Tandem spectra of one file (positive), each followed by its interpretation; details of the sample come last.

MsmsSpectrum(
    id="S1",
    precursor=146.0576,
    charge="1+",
    peaks=[(51.0112, 0.24), (52.9934, 0.14), (65.0270, 1.00), (76.0054, 0.14), (77.0269, 0.24), (90.0350, 0.17, "C6H4N+"), (91.0416, 0.84), (93.0427, 0.20), (93.0549, 0.16), (94.0160, 0.17), (103.0388, 0.14), (117.0431, 0.46), (121.0656, 0.17), (130.0534, 0.14)]
)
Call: Ion formula probably C7H9NNaO+. This scan alone may not settle the call. RT = 0.7 min

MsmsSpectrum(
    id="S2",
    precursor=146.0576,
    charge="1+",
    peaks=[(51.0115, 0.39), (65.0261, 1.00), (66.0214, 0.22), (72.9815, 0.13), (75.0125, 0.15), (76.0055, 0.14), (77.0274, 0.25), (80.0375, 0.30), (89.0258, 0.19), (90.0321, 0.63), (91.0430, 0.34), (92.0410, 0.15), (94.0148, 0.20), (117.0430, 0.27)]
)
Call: Ion formula probably C7H9NNaO+. Another ion of the same compound would help confirm this. RT = 0.6 min

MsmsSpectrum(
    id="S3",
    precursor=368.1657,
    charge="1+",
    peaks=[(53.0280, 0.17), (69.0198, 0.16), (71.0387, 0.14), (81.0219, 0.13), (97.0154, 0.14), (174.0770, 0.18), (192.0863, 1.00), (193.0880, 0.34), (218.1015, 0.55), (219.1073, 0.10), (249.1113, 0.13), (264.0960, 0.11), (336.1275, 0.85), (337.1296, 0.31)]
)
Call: No confident match or formula. RT = 0.6 min

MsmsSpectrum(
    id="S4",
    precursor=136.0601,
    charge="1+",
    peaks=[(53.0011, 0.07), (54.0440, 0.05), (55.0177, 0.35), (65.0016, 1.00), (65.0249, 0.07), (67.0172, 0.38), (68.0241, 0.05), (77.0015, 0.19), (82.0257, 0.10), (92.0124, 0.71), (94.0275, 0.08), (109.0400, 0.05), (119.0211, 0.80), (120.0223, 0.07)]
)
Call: Ion formula probably C5H6N5+. This scan alone may not settle the call. Much of the strong signal is not assigned to this ion. RT = 0.5 min

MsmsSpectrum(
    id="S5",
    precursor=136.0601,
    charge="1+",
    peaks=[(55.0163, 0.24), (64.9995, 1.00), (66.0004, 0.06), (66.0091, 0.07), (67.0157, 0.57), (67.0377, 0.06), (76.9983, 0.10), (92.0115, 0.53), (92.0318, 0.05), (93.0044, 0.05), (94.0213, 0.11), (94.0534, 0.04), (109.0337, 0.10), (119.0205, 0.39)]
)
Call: Ion formula probably C5H6N5+. This scan alone may not settle the call. Much of the strong signal is not assigned to this ion. RT = 0.8 min

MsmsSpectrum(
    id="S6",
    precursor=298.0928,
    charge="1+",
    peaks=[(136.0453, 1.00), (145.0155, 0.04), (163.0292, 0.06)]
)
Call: Tentatively 5'-methylthioadenosine, CSCC1OC(n2cnc3c(N)ncnc32)C(O)C1O (C11H15N5O3S, [M+H]+). This scan alone may not settle the call. RT = 0.8 min.
Possible structures for C11H15N5O3S [M+H]+ (probability): 5'-methylthioadenosine, CSCC1OC(n2cnc3c(N)ncnc32)C(O)C1O, p=0.68; not listed, p=0.32

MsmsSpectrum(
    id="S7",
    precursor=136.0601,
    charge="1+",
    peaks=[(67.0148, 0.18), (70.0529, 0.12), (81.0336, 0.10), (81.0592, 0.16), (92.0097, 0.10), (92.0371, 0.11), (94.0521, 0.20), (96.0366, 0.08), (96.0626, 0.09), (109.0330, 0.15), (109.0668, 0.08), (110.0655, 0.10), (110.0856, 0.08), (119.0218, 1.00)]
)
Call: Ion formula probably C5H6N5+. This scan alone may not settle the call. RT = 0.8 min

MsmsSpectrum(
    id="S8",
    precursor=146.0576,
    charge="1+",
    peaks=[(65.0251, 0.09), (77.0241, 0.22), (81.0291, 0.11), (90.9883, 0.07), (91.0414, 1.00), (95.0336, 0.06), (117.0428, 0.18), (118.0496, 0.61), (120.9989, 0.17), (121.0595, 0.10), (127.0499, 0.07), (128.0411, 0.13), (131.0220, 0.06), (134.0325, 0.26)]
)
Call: Ion formula probably C7H9NNaO+. Another ion of the same compound would help confirm this. RT = 0.6 min

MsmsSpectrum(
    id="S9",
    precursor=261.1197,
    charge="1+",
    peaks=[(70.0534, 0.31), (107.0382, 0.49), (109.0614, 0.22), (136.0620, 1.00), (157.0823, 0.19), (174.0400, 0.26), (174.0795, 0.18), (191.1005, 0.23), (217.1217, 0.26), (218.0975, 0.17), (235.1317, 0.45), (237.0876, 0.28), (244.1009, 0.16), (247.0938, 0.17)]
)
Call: Ion formula C14H17N2O3+; adduct and structure open. This scan alone may not settle the call. RT = 1.0 min

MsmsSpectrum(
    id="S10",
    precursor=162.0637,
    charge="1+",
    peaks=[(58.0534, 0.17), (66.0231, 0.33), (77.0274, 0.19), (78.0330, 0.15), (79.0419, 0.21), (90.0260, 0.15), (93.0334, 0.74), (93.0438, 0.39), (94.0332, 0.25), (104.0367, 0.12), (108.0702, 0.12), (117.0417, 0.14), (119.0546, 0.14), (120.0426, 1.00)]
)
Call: Neutral losses: CH3NO to 117.0417. RT = 0.9 min

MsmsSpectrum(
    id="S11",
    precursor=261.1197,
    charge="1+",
    peaks=[(70.0529, 0.69), (71.0558, 0.07), (77.0249, 0.10), (79.0401, 0.09, "C2H7O3+"), (91.0407, 0.31), (96.0308, 0.10), (98.0471, 0.14), (107.0352, 1.00), (113.0569, 0.09), (119.0361, 0.09), (120.0374, 0.05), (136.0594, 0.12), (137.0640, 0.06), (154.0585, 0.08)]
)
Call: Tentatively cyclo(tyrosyl-prolyl), O=C1NC(Cc2ccc(O)cc2)C(=O)N2CCCC12 or a related isomer (C14H16N2O3, [M+H]+). This scan alone may not settle the call. RT = 1.0 min.
Possible structures for C14H16N2O3 [M+H]+ (probability): cyclo(tyrosyl-prolyl), O=C1NC(Cc2ccc(O)cc2)C(=O)N2CCCC12, p=0.47; not listed, p=0.53

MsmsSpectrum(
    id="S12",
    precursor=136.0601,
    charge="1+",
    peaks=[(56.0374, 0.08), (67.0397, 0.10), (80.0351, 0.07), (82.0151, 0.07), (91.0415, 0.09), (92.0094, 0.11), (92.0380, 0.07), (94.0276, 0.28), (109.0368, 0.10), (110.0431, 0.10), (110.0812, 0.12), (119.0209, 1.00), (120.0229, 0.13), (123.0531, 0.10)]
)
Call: Ion formula probably C5H6N5+. This scan alone may not settle the call. RT = 0.6 min

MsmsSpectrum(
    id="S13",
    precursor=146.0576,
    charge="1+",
    peaks=[(51.0116, 0.44), (52.9925, 0.12), (53.0020, 0.12, "C3HO+"), (65.0273, 1.00), (67.0426, 0.12), (75.0096, 0.18), (77.0253, 0.29), (79.0288, 0.16), (89.0288, 0.17), (90.0331, 0.25, "C6H4N+"), (91.0414, 0.43), (92.0455, 0.25, "C4H7NNa+"), (114.0014, 0.10), (117.0434, 0.31)]
)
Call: Ion formula probably C7H9NNaO+. Another ion of the same compound would help confirm this. RT = 0.6 min

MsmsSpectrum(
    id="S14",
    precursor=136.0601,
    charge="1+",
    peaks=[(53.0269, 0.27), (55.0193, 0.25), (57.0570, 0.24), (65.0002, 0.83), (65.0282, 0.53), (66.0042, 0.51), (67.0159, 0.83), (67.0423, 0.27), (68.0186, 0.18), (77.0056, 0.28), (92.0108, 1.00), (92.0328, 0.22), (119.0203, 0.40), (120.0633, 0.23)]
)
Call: Ion formula probably C5H6N5+. This scan alone may not settle the call. Much of the strong signal is not assigned to this ion. RT = 0.8 min

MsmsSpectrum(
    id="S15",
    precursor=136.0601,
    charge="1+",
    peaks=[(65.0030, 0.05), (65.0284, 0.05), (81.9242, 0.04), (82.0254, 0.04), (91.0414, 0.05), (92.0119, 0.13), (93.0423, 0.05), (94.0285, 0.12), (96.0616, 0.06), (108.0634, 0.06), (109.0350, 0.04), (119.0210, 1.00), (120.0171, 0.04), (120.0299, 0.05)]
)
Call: Ion formula C5H6N5+; adduct and structure open. This scan alone may not settle the call. RT = 0.7 min

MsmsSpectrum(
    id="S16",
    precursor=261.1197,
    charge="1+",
    peaks=[(70.0536, 1.00), (71.0543, 0.14), (98.0467, 0.15), (107.0363, 0.42), (113.0558, 0.05), (136.0608, 0.92), (137.0628, 0.05), (140.9397, 0.05), (147.0265, 0.05), (155.0660, 0.14), (217.1181, 0.07), (233.1080, 0.11), (234.1124, 0.14, "C13H16NO3+"), (247.0734, 0.06)]
)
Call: Tentatively cyclo(tyrosyl-prolyl), O=C1NC(Cc2ccc(O)cc2)C(=O)N2CCCC12 or a related isomer (C14H16N2O3, [M+H]+). This scan alone may not settle the call. RT = 1.0 min.
Possible structures for C14H16N2O3 [M+H]+ (probability): cyclo(tyrosyl-prolyl), O=C1NC(Cc2ccc(O)cc2)C(=O)N2CCCC12, p=0.51; not listed, p=0.49

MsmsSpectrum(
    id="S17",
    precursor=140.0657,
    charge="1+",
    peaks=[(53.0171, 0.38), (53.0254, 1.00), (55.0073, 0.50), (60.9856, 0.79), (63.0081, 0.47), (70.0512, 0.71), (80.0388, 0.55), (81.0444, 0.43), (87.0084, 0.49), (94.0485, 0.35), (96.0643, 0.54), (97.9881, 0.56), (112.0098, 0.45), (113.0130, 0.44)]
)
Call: Not annotated. RT = 0.5 min

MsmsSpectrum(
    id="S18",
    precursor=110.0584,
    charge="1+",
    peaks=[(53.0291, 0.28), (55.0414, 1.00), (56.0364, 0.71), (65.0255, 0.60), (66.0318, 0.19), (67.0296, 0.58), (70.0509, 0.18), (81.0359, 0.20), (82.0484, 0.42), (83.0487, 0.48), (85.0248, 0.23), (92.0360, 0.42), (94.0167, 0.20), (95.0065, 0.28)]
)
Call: Ion formula C6H8NO+; adduct and structure open. This scan alone may not settle the call. RT = 0.5 min

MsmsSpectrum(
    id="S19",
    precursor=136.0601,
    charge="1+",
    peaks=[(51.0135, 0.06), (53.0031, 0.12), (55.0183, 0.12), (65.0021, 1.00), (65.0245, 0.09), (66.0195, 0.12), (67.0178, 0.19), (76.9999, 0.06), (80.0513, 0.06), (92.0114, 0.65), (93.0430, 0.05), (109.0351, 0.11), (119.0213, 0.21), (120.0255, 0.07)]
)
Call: Ion formula probably C5H6N5+. This scan alone may not settle the call. Much of the strong signal is not assigned to this ion. RT = 0.7 min

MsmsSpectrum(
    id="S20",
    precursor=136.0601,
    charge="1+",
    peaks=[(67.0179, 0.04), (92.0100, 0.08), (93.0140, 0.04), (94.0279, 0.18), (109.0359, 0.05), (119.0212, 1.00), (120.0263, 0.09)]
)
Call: Ion formula probably C5H6N5+. This scan alone may not settle the call. RT = 0.8 min

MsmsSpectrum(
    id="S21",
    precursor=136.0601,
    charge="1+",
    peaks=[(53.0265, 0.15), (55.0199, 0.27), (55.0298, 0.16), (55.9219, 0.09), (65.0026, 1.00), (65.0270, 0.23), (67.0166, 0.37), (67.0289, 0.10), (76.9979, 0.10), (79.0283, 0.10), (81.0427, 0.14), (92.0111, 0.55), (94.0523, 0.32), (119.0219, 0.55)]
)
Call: Ion formula probably C5H6N5+. This scan alone may not settle the call. RT = 0.6 min

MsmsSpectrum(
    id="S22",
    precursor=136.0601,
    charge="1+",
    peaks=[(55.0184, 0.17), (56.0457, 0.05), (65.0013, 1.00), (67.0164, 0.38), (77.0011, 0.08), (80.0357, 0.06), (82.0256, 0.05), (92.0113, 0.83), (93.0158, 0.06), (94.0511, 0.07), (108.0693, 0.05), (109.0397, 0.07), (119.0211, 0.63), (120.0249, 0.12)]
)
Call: Ion formula probably C5H6N5+. This scan alone may not settle the call. Much of the strong signal is not assigned to this ion. RT = 0.8 min

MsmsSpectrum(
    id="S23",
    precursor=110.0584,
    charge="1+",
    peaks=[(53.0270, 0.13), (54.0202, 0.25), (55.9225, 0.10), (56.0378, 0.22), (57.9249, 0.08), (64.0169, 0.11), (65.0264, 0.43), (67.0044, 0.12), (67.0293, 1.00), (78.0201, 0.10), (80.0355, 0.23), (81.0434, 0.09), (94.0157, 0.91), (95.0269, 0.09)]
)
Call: Ion formula C6H8NO+; adduct and structure open. This scan alone may not settle the call. Much of the strong signal is not assigned to this ion. RT = 0.5 min

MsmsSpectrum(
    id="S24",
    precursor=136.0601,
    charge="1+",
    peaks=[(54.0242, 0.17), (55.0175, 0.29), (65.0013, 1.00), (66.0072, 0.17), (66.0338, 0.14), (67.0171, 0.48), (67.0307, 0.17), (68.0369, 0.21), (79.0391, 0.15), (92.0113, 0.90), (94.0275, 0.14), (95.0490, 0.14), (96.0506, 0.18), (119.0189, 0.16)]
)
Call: Ion formula probably C5H6N5+. This scan alone may not settle the call. RT = 0.5 min

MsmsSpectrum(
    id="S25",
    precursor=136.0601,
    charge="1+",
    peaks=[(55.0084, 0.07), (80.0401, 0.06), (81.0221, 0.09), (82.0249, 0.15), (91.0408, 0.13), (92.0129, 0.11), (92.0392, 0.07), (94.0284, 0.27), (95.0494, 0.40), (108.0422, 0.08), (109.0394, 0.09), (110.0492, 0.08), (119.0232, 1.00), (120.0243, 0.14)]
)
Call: Ion formula probably C5H6N5+. This scan alone may not settle the call. RT = 0.7 min

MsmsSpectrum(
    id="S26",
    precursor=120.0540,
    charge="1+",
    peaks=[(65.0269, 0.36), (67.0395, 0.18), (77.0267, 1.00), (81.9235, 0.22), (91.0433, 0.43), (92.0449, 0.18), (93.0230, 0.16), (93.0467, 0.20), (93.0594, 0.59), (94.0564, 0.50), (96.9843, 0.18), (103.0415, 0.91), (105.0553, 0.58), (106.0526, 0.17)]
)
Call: Ion formula C6H6N3+; adduct and structure open. This scan alone may not settle the call. RT = 0.9 min

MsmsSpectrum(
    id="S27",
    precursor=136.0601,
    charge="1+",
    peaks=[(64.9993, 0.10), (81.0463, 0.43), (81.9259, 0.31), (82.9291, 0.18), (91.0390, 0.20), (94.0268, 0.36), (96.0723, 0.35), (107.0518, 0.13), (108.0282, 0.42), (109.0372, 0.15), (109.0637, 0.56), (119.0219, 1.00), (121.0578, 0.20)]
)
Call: Ion formula probably C5H6N5+. This scan alone may not settle the call. RT = 0.7 min

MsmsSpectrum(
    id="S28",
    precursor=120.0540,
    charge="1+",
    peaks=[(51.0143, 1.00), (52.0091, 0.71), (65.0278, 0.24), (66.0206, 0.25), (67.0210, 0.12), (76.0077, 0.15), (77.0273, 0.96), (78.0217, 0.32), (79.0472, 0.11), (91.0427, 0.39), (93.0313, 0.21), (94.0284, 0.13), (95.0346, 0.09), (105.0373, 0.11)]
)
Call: Ion formula C6H6N3+; adduct and structure open. This scan alone may not settle the call. Much of the strong signal is not assigned to this ion. RT = 0.9 min

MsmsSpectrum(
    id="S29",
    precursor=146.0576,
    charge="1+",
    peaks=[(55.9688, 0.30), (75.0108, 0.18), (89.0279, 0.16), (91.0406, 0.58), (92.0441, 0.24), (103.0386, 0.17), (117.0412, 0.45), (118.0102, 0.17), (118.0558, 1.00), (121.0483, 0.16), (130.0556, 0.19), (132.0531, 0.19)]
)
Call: Ion formula C7H9NNaO+; adduct and structure open. Another ion of the same compound would help confirm this. RT = 0.7 min

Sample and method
Organism or sample type: Antarctic bacteria
Instrument: Agilent QTOF
Study: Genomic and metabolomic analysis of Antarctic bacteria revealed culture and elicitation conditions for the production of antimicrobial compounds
